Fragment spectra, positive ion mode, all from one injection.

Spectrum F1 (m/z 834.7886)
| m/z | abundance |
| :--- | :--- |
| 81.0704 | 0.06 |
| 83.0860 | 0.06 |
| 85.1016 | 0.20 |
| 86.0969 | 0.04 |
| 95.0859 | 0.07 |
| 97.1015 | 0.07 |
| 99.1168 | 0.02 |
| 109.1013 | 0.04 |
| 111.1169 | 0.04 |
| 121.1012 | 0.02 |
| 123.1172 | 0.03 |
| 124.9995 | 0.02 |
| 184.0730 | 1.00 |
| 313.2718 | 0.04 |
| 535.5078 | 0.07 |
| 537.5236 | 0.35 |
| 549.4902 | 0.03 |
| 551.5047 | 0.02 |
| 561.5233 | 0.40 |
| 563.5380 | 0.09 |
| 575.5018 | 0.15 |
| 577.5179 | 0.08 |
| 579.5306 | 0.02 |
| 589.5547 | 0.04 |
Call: Low-mass fragments fit 97.1015 C7H13+, 95.0859 C7H11+, 85.1016 C6H13+, 83.0860 C6H11+, 81.0704 C6H9+. No confident formula. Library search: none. RT 17.1 min. Energy setting: 25.

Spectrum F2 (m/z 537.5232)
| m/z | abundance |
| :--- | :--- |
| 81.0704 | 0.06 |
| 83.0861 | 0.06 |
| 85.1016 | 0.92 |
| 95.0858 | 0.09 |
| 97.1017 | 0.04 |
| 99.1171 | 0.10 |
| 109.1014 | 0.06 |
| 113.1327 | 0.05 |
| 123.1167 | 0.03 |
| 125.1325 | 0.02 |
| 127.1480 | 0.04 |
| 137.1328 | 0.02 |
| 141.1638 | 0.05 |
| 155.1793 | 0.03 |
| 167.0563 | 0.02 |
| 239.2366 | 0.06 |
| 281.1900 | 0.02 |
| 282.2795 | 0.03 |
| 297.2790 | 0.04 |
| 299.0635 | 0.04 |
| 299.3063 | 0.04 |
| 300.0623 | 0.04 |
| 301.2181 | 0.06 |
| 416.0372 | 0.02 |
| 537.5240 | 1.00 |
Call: Candidate ion formulas, none certain: C35H69O3+ (score 0.85, explains 77%). Top candidate: [M+H]+ of C35H68O3. Assuming C35H69O3+: fragment formulas: 297.2790 C19H37O2+, 239.2366 C16H31O+, 141.1638 C10H21+, 127.1480 C9H19+, 113.1327 C8H17+, 109.1014 C8H13+, 99.1171 C7H15+, 97.1017 C7H13+, 95.0858 C7H11+, 85.1016 C6H13+, 83.0861 C6H11+, 81.0704 C6H9+. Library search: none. RT 17.1 min. Energy setting: 25.

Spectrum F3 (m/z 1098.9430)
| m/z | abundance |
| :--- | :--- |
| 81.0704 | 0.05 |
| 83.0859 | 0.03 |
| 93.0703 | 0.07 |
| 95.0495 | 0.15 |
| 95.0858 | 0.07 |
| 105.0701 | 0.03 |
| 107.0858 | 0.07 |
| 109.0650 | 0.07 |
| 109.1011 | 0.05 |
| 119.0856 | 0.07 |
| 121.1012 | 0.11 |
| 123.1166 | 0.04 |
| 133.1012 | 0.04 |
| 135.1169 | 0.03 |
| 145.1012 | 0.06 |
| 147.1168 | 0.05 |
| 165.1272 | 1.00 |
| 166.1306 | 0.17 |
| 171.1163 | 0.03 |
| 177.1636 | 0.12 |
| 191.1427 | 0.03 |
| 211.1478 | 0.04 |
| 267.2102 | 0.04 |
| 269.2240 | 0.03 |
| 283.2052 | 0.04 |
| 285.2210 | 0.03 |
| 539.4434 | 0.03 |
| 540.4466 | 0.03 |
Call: Low-mass fragments fit 147.1168 C11H15+, 145.1012 C11H13+, 121.1012 C9H13+, 119.0856 C9H11+, 109.1011 C8H13+, 109.0650 C7H9O+, 107.0858 C8H11+, 95.0858 C7H11+, 95.0495 C6H7O+, 93.0703 C7H9+. No confident formula. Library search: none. RT 17.2 min. Energy setting: 25.

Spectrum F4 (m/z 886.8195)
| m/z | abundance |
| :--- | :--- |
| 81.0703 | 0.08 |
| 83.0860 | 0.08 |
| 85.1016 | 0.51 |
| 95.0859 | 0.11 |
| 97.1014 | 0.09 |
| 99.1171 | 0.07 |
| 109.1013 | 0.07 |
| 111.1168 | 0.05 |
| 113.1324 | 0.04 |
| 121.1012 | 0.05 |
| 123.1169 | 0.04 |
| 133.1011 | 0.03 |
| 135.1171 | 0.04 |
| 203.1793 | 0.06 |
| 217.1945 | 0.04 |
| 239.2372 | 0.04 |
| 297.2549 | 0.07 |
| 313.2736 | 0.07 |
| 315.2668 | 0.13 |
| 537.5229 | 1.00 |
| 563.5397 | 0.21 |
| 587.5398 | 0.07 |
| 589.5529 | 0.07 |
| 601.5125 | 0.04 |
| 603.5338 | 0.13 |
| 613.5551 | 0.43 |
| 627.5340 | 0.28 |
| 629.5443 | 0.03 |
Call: Ion C57H108NO5+, likely [M+NH4]+ of C57H104O5; structure open. RT 17.2 min. Energy setting: 25.
Fragment ions: 81.0703: C6H9+; 83.0860: C6H11+; 85.1016: C6H13+; 95.0859: C7H11+; 97.1014: C7H13+; 99.1171: C7H15+; 109.1013: C8H13+; 111.1168: C8H15+; 113.1324: C8H17+; 121.1012: C9H13+; 135.1171: C10H15+; 203.1793: C15H23+; 217.1945: C16H25+; 239.2372: C16H31O+; 313.2736: C19H37O3+; 537.5229: C35H69O3+; 563.5397: C37H71O3+; 587.5398: C39H71O3+; 603.5338: C39H71O4+; 613.5551: C41H73O3+

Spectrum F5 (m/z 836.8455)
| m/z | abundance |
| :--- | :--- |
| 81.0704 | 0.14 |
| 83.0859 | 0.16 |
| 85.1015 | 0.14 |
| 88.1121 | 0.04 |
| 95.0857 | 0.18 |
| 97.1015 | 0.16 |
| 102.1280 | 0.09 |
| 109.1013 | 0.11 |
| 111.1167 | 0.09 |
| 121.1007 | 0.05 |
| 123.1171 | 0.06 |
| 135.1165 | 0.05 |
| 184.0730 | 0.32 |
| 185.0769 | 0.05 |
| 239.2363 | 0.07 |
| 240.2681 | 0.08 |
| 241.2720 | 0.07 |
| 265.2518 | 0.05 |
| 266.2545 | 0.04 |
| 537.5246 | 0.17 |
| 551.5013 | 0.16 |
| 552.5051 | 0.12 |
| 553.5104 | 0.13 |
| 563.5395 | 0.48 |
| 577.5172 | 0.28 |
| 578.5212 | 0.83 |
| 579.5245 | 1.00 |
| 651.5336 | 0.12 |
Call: Low-mass fragments fit 123.1171 C9H15+, 121.1007 C9H13+, 111.1167 C8H15+, 109.1013 C8H13+, 102.1280 C6H16N+, 97.1015 C7H13+, 95.0857 C7H11+, 85.1015 C6H13+, 83.0859 C6H11+, 81.0704 C6H9+. No confident formula. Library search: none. RT 17.2 min. Energy setting: 25.

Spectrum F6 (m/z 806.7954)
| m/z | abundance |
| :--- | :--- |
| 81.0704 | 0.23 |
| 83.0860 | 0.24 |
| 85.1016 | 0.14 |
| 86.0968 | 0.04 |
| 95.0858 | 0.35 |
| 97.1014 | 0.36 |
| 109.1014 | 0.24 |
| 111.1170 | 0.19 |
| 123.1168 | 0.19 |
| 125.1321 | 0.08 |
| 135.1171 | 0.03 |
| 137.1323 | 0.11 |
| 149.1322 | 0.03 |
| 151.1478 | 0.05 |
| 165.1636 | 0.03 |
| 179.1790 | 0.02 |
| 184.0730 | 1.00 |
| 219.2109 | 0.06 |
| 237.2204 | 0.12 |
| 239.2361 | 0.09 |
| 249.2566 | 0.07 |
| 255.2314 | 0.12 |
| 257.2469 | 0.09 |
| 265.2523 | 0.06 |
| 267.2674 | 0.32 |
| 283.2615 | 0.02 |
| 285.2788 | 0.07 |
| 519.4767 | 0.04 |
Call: Low-mass fragments fit 137.1323 C10H17+, 125.1321 C9H17+, 123.1168 C9H15+, 111.1170 C8H15+, 109.1014 C8H13+, 97.1014 C7H13+, 95.0858 C7H11+, 85.1016 C6H13+, 83.0860 C6H11+, 81.0704 C6H9+. No confident formula. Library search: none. RT 17.2 min. Energy setting: 25.

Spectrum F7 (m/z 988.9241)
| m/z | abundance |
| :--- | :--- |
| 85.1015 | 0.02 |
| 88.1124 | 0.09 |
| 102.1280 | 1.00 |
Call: Tentative composition C63H122NO6+. RT 17.2 min. Energy setting: 25.

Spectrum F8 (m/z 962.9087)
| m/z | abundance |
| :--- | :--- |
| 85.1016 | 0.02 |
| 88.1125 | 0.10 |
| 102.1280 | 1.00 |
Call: Tentative composition C61H120NO6+. RT 17.3 min. Energy setting: 25.

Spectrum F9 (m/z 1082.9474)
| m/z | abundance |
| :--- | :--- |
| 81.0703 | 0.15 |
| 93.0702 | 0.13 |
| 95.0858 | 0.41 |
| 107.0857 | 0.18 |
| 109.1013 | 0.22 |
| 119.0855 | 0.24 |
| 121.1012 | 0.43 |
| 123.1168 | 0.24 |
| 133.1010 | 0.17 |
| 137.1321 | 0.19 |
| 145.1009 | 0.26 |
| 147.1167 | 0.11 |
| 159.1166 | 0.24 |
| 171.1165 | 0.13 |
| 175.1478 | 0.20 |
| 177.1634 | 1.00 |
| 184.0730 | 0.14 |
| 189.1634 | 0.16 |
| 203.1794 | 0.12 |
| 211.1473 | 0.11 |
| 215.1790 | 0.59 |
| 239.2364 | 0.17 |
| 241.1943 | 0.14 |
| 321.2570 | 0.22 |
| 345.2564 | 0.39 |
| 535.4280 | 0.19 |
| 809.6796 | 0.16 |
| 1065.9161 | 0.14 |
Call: Low-mass fragments fit 171.1165 C13H15+, 159.1166 C12H15+, 147.1167 C11H15+, 145.1009 C11H13+, 137.1321 C10H17+, 133.1010 C10H13+, 123.1168 C9H15+, 121.1012 C9H13+, 119.0855 C9H11+, 109.1013 C8H13+, 107.0857 C8H11+, 95.0858 C7H11+, 93.0702 C7H9+, 81.0703 C6H9+. No confident formula. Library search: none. RT 17.3 min. Energy setting: 25.

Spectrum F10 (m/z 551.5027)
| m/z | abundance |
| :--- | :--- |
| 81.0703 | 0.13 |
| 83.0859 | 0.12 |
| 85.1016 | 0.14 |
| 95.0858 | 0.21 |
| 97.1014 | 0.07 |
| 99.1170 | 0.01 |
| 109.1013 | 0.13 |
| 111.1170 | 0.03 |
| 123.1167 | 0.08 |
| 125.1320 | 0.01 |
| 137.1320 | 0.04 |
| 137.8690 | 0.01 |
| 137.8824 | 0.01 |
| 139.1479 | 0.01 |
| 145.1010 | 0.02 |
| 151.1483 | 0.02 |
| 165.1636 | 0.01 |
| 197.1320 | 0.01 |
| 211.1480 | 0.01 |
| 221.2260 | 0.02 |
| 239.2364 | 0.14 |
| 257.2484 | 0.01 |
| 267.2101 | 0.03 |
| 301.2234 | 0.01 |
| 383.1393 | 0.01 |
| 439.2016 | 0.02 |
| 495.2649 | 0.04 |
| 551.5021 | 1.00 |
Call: Ion formula C35H67O4+; adduct and structure open. Class: Glycerolipids. RT 17.3 min. Energy setting: 25.
Fragment ions: 81.0703: C6H9+; 83.0859: C6H11+; 85.1016: C6H13+; 95.0858: C7H11+; 97.1014: C7H13+; 99.1170: C7H15+; 109.1013: C8H13+; 111.1170: C8H15+; 123.1167: C9H15+; 125.1320: C9H17+; 137.1320: C10H17+; 145.1010: C11H13+; 151.1483: C11H19+; 165.1636: C12H21+; 211.1480: C16H19+; 221.2260: C16H29+; 239.2364: C16H31O+; 267.2101: C20H27+; 551.5021: C35H67O4+ (precursor)

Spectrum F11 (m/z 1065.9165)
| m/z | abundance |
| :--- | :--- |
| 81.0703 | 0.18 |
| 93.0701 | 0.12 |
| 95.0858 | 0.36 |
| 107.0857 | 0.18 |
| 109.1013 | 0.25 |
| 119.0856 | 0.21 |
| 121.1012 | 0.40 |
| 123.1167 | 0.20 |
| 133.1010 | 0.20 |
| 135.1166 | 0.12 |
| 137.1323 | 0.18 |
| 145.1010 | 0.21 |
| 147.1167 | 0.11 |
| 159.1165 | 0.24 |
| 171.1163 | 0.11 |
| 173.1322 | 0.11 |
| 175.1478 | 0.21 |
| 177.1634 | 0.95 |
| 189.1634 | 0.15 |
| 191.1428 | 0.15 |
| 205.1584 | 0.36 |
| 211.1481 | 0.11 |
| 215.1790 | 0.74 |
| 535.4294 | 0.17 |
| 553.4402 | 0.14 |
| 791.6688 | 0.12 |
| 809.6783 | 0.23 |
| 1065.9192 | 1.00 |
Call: Low-mass fragments fit 173.1322 C13H17+, 159.1165 C12H15+, 147.1167 C11H15+, 145.1010 C11H13+, 137.1323 C10H17+, 135.1166 C10H15+, 133.1010 C10H13+, 123.1167 C9H15+, 121.1012 C9H13+, 119.0856 C9H11+, 109.1013 C8H13+, 107.0857 C8H11+, 95.0858 C7H11+, 93.0701 C7H9+, 81.0703 C6H9+. No confident formula. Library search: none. RT 17.3 min. Energy setting: 25.

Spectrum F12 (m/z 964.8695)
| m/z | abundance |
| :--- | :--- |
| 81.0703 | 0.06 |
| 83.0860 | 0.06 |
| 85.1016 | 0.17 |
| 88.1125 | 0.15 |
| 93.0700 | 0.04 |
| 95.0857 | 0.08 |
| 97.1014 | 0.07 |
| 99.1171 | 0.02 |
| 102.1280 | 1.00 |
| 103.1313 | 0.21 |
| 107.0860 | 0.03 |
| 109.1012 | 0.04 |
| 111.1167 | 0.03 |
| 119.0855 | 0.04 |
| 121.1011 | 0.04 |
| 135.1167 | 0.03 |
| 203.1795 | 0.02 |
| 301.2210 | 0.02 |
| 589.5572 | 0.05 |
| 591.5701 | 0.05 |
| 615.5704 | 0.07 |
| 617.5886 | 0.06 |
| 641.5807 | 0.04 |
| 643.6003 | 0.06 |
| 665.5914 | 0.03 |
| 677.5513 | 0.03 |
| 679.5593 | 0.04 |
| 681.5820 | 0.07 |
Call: Tentative composition C63H114NO5+. Another ion of the same compound would help confirm this. The spectrum may be mixed. RT 17.3 min. Energy setting: 25.
Fragment ions: 81.0703: C6H9+; 83.0860: C6H11+; 85.1016: C6H13+; 88.1125: C5H14N+; 95.0857: C7H11+; 97.1014: C7H13+; 102.1280: C6H16N+; 589.5572: C39H73O3+; 591.5701: C39H75O3+; 615.5704: C41H75O3+; 617.5886: C41H77O3+; 681.5820: C45H77O4+

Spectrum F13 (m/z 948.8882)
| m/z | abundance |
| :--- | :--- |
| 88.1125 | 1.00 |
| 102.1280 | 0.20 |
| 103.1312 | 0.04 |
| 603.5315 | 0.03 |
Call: Tentative composition C60H118NO6+. RT 17.3 min. Energy setting: 25.

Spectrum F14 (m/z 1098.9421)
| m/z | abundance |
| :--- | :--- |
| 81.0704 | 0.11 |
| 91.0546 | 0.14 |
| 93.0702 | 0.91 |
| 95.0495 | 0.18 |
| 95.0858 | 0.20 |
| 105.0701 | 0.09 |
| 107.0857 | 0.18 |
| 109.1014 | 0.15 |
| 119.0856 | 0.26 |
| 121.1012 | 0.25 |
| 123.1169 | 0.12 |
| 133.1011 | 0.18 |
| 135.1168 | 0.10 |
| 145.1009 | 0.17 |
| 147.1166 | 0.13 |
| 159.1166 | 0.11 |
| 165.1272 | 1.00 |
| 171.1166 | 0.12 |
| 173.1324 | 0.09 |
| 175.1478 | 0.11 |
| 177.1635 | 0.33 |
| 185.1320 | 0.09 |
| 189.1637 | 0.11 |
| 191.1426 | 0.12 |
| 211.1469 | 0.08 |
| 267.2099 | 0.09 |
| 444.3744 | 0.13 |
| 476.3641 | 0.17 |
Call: Low-mass fragments fit 173.1324 C13H17+, 171.1166 C13H15+, 159.1166 C12H15+, 147.1166 C11H15+, 145.1009 C11H13+, 135.1168 C10H15+, 133.1011 C10H13+, 123.1169 C9H15+, 121.1012 C9H13+, 119.0856 C9H11+, 109.1014 C8H13+, 107.0857 C8H11+, 105.0701 C8H9+, 95.0858 C7H11+, 95.0495 C6H7O+, 93.0702 C7H9+, 91.0546 C7H7+, 81.0704 C6H9+. No confident formula. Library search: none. RT 17.3 min. Energy setting: 25.

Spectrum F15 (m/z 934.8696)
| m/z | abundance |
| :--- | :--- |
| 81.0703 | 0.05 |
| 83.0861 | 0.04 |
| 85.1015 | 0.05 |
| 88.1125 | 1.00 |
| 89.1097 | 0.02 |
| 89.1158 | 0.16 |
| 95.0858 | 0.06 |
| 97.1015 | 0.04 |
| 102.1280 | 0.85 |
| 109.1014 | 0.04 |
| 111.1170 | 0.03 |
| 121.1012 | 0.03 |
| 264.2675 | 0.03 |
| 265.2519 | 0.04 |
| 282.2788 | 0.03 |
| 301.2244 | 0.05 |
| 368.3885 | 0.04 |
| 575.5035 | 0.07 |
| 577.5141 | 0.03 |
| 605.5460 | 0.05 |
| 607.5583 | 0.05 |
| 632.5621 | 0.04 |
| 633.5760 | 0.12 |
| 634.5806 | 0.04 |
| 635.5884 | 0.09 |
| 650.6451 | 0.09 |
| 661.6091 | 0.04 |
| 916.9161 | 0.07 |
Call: Ion formula C59H114NO6+; adduct and structure open. Class: Glycerolipids. The selected precursor is its M+2 isotope peak. RT 17.3 min. Energy setting: 25.

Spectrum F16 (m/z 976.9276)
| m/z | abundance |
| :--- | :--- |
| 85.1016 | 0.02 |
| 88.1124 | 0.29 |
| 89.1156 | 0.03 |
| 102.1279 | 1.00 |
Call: Tentative composition C62H122NO6+. RT 17.3 min. Energy setting: 25.

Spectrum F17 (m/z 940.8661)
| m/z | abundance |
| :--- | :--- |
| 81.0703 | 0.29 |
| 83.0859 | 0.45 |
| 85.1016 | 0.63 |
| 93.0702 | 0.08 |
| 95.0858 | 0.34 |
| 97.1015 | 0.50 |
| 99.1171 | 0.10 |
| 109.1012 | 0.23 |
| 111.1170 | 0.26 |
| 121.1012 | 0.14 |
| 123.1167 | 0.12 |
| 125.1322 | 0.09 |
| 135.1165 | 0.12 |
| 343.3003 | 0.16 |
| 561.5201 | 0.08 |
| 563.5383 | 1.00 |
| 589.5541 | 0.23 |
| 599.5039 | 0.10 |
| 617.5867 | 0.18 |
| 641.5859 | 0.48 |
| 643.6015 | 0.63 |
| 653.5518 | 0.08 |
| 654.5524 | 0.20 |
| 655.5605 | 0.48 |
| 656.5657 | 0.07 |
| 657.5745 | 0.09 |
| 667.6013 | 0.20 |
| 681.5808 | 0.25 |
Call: Ion C61H114NO5+, likely [M+NH4]+ of C61H110O5; structure open. RT 17.3 min. Energy setting: 25.
Fragment ions: 81.0703: C6H9+; 83.0859: C6H11+; 85.1016: C6H13+; 93.0702: C7H9+; 95.0858: C7H11+; 97.1015: C7H13+; 99.1171: C7H15+; 109.1012: C8H13+; 111.1170: C8H15+; 121.1012: C9H13+; 123.1167: C9H15+; 125.1322: C9H17+; 135.1165: C10H15+; 343.3003: C24H39O+; 563.5383: C37H71O3+; 589.5541: C39H73O3+; 599.5039: C39H67O4+; 617.5867: C41H77O3+; 641.5859: C43H77O3+; 643.6015: C43H79O3+; 667.6013: C45H79O3+

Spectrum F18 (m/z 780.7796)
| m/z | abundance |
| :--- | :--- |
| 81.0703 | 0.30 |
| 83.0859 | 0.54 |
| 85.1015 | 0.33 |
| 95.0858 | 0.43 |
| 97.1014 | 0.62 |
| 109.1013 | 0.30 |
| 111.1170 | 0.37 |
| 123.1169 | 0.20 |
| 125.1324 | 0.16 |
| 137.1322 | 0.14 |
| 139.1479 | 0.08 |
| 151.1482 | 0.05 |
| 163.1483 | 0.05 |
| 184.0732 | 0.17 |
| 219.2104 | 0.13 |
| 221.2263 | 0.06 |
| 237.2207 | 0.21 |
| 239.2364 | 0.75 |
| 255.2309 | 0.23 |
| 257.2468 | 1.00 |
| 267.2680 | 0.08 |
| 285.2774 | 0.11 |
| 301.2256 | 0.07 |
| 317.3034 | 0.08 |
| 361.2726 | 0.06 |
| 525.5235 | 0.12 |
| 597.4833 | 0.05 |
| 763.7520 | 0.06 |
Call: Ion C50H102NO4+, likely [M+NH4]+ of C50H98O4; structure open. RT 17.3 min. Energy setting: 25.
Fragment ions: 81.0703: C6H9+; 83.0859: C6H11+; 85.1015: C6H13+; 95.0858: C7H11+; 97.1014: C7H13+; 109.1013: C8H13+; 111.1170: C8H15+; 123.1169: C9H15+; 125.1324: C9H17+; 137.1322: C10H17+; 139.1479: C10H19+; 151.1482: C11H19+; 163.1483: C12H19+; 219.2104: C16H27+; 221.2263: C16H29+; 237.2207: C16H29O+; 239.2364: C16H31O+; 257.2468: C16H33O2+; 267.2680: C18H35O+; 525.5235: C34H69O3+; 763.7520: C50H99O4+ (loss of NH3)
Chance of each structure for C50H98O4 [M+NH4]+: 18-hexadecanoyloxyoctadecyl hexadecanoate, CCCCCCCCCCCCCCCC(=O)OCCCCCCCCCCCCCCCCCCOC(=O)CCCCCCCCCCCCCCC, p=0.18; CCCCCCCCCCCCCCCCOC(=O)CCCCCCCCCCC(CCCCCC)OC(=O)CCCCCCCCCCCCCCC (in silico), p=0.03; not listed, p=0.79

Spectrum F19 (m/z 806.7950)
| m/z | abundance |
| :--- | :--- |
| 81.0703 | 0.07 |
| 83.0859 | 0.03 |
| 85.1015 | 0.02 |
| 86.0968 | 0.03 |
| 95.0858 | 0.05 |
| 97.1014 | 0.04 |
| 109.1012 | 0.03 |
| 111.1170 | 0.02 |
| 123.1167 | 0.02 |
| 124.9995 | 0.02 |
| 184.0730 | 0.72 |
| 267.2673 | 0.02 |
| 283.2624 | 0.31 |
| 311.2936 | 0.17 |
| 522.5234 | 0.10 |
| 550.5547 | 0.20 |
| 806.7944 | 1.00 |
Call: Low-mass fragments fit 97.1014 C7H13+, 95.0858 C7H11+, 81.0703 C6H9+. No confident formula. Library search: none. RT 17.3 min. Energy setting: 25.

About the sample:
Species: Mus musculus
Mass spectrometer: Thermo Q Exactive Plus Orbitrap
Material: liver
Method: positive mode, reversed phase C18
Genotype: wild type
Treatment: 24 h fasting then N-acetylcysteine
Time: 3 h NAC
Run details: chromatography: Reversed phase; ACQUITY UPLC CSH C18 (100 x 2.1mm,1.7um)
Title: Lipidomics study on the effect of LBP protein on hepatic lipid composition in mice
